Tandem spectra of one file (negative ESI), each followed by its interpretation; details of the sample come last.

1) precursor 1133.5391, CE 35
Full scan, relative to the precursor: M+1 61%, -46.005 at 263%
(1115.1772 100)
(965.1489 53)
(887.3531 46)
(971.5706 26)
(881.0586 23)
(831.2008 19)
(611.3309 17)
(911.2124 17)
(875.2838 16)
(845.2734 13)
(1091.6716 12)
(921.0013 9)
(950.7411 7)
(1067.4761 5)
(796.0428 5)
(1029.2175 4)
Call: Ion formula probably C54H85O25-. Much of the strong signal is not assigned to this ion. tR 56.4 min.

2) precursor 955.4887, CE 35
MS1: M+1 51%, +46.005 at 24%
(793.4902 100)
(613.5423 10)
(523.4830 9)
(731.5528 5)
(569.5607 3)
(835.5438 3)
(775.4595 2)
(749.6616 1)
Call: Ion formula probably C48H75O19-. This ion alone may not settle the call. tR 56.8 min.

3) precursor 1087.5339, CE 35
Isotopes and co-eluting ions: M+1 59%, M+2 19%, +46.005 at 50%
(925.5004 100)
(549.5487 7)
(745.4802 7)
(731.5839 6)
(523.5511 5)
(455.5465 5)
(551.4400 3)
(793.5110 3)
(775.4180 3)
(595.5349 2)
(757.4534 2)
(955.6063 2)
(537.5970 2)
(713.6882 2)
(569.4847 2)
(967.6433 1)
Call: Ion formula probably C53H83O23-. tR 56.3 min.
Chance of each structure for C53H84O23 [M-H]-: 14% Stipuleanoside r2, CC1(C)CCC2(C(=O)OC3OC(CO)C(O)C(O)C3O)CCC3(C)C(=CCC4C5(C)CCC(OC6OC(C(=O)O)C(OC7OC(CO)C(O)C7O)C(OC7OC(CO)C(O)C(O)C7O)C6O)C(C)(C)C5CCC43C)C2C1 | 9% Kalopanax-Saponin F, CC1(C)CCC2(C(=O)OC3OC(CO)C(O)C(O)C3O)CCC3(C)C(=CCC4C5(C)CCC(OC6OC(C(=O)O)C(O)C(OC7OC(CO)C(O)C(O)C7O)C6OC6OCC(O)C(O)C6O)C(C)(C)C5CCC43C)C2C1 | 6% Tarasaponin IV, CC1(C)CCC2(C(=O)OC3OC(CO)C(O)C(O)C3O)CCC3(C)C(=CCC4C5(C)CCC(OC6OC(C(=O)O)C(OC7OC(CO)C(O)C7O)C(O)C6OC6OC(CO)C(O)C(O)C6O)C(C)(C)C5CCC43C)C2C1 | 5% Araloside C, CC1(C)CCC2(C(=O)OC3OC(CO)C(O)C(O)C3O)CCC3(C)C(=CCC4C5(C)CCC(OC6OC(C(=O)O)C(OC7OCC(O)C(OC8OC(CO)C(O)C(O)C8O)C7O)C(O)C6O)C(C)(C)C5CCC43C)C2C1 | 4% gordonoside M, CC1OC(OC2C(OC3C(O)C(OC4CCC5(C)C(CCC6(C)C5CC=C5C7CC(C)(C)CCC7(C(=O)OC7OC(CO)C(O)C(O)C7O)C(O)CC56C)C4(C)C)OC(C(=O)O)C3O)OCC(O)C2O)C(O)C(O)C1O | 62% other
Annotated peaks: 925.5004 C44H77O20- (C9H6O3 lost) | 731.5839 C45H79O7-

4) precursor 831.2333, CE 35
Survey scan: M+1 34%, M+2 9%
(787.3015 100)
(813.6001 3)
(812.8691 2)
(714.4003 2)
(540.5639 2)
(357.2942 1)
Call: Ion formula probably C39H43O20-. This scan alone may not settle the call. Much of the strong signal is not assigned to this ion. tR 57.5 min.

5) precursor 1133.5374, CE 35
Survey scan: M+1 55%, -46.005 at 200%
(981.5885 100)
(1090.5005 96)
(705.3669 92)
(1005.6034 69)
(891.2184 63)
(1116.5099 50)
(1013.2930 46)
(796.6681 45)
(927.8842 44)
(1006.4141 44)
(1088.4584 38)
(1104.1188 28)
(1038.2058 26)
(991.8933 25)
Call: Ion formula probably C54H85O25-. This scan alone may not settle the call. Much of the strong signal is not assigned to this ion. tR 56.3 min.

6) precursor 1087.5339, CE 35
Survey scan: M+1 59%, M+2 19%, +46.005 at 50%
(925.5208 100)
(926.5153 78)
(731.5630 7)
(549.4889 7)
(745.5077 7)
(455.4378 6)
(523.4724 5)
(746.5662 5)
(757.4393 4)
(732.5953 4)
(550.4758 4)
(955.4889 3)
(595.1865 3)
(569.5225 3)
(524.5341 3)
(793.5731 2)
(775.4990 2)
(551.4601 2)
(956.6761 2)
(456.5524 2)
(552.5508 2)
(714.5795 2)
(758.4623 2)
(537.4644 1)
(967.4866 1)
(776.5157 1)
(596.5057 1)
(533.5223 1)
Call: Ion formula probably C53H83O23-. This ion alone may not settle the call. tR 56.3 min.

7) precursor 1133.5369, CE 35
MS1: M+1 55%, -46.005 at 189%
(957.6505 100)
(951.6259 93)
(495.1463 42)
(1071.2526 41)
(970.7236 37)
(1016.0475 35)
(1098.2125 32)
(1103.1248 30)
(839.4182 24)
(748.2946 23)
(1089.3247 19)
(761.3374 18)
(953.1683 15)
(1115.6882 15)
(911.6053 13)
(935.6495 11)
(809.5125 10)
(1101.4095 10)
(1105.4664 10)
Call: Ion formula probably C54H85O25-. This scan alone may not settle the call. Much of the strong signal is not assigned to this ion. tR 56.2 min.

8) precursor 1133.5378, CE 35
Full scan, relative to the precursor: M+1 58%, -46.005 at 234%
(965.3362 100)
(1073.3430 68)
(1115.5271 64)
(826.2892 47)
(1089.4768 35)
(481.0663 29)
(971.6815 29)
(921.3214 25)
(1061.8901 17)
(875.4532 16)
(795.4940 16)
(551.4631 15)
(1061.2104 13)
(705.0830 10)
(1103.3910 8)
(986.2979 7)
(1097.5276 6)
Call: Ion formula probably C54H85O25-. Much of the strong signal is not assigned to this ion. tR 56.4 min.

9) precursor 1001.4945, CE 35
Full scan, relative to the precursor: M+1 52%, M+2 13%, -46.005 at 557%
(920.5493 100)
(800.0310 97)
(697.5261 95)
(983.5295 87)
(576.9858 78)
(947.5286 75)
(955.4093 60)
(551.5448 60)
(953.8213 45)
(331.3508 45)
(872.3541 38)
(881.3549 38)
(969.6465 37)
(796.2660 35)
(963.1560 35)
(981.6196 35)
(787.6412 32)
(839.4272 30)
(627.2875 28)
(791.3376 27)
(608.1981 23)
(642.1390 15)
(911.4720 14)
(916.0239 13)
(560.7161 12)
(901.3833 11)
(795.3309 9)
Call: Ion formula probably C49H77O21-. Much of the strong signal is not assigned to this ion. tR 56.9 min.

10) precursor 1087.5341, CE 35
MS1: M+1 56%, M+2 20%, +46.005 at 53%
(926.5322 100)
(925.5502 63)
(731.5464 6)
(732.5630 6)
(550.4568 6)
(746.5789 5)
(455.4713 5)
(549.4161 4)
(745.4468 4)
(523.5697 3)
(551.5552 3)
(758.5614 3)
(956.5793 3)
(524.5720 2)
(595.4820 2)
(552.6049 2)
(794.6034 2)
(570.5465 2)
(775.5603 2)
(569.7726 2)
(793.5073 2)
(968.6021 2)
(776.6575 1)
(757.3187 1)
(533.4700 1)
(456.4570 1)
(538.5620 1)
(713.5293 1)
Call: Ion formula probably C53H83O23-. This ion alone may not settle the call. tR 56.2 min.

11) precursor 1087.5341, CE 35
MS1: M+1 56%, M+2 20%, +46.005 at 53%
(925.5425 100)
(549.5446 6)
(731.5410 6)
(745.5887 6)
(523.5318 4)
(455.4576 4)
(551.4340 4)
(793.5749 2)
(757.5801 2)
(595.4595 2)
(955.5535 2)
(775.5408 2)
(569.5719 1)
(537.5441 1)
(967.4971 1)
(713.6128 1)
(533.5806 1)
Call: Ion formula probably C53H83O23-. This ion alone may not settle the call. tR 56.2 min.

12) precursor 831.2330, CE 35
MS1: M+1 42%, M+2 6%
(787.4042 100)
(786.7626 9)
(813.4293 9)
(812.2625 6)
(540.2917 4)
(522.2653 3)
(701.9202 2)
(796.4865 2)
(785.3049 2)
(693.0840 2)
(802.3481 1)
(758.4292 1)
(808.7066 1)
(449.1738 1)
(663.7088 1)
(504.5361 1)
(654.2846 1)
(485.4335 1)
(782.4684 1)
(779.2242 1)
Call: Ion formula probably C39H43O20-. This scan alone may not settle the call. Much of the strong signal is not assigned to this ion. tR 57.6 min.

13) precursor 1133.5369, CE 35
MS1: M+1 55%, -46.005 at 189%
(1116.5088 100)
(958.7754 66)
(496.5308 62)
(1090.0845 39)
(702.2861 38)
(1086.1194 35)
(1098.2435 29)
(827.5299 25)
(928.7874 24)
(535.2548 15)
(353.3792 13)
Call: Ion formula probably C54H85O25-. This scan alone may not settle the call. Much of the strong signal is not assigned to this ion. tR 56.3 min.

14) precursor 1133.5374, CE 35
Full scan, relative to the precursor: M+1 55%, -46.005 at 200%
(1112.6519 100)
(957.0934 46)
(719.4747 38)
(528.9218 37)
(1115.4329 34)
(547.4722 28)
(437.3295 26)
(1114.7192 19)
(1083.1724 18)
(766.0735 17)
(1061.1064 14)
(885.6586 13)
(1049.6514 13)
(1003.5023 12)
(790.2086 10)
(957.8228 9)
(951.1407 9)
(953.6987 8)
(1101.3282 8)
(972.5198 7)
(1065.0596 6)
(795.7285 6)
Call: Ion formula probably C54H85O25-. This scan alone may not settle the call. Much of the strong signal is not assigned to this ion. tR 56.3 min.

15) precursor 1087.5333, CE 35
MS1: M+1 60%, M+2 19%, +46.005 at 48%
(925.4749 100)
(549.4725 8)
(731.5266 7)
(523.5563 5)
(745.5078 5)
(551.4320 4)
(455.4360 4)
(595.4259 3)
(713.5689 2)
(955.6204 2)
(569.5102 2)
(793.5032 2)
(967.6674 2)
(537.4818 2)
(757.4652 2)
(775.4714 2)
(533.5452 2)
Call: Ion formula probably C53H83O23-. tR 56.3 min.

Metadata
Listed for the study as a whole: Petroselinum crispum, blank sample
Mass spectrometer: LTQ-FT (Thermo Fisher Scientific)
This injection: treatment: cultivation shelf grown; organism: Petroselinum crispum; cultivar: Paramount; tissue: root
Project: LC-MS analysis of parsley
Accession: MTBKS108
